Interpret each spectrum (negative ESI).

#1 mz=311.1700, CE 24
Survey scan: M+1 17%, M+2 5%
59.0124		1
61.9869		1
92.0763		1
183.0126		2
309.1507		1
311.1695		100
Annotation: Best ion formula, uncertain: C17H27O3S-. This scan alone may not settle the call. It comes off at 14.6 min.

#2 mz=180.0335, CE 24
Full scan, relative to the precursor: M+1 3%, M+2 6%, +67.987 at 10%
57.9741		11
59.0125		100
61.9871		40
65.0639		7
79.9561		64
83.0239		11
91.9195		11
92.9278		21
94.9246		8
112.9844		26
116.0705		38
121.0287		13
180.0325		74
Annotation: Tentative formulas, best first: C5H10NO4S- (51% of fragment height). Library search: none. It comes off at 14.6 min.

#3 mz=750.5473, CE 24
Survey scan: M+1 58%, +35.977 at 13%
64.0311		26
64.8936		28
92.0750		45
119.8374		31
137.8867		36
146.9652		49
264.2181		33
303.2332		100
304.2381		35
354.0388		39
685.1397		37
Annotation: The ion is C43H77NO7P-. This scan alone may not settle the call. It comes off at 14.6 min.

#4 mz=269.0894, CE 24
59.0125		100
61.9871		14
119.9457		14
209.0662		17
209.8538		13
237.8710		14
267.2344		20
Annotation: Tentative formulas, best first: C9H17O9- (42% of fragment height). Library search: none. The spectrum may be mixed. It comes off at 14.6 min.

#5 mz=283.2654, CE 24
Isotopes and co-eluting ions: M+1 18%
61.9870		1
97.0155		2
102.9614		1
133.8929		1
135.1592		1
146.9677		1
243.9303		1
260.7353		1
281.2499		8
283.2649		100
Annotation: The ion is C18H35O2-. This scan alone may not settle the call. It comes off at 14.6 min.

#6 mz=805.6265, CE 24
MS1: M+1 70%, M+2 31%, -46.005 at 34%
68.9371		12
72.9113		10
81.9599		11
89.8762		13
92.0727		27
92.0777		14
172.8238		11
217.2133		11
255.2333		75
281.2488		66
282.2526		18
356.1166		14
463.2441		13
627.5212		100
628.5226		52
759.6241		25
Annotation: Neutral losses: CH2O2 to 759.6241. No formula scored well. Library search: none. It comes off at 14.6 min.

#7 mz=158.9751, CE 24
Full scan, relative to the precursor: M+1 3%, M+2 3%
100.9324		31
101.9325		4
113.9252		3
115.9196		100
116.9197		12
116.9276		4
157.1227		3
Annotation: Reads as inorganic or metal-containing ion. Confidence 0.80. It comes off at 14.6 min.

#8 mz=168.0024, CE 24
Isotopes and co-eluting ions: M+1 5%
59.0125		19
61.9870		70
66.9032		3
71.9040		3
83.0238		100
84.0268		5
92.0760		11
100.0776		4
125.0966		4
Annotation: No formula scored well. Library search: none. It comes off at 14.6 min.

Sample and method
Organism: Homo sapiens
Instrument: Thermo Q Exactive Orbitrap
Study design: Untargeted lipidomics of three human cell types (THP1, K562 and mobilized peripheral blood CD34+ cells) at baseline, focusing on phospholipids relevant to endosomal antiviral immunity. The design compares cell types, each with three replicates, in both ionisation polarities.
Material: cultured cells
Strain: mobilized peripheral blood CD34+ cells
Sample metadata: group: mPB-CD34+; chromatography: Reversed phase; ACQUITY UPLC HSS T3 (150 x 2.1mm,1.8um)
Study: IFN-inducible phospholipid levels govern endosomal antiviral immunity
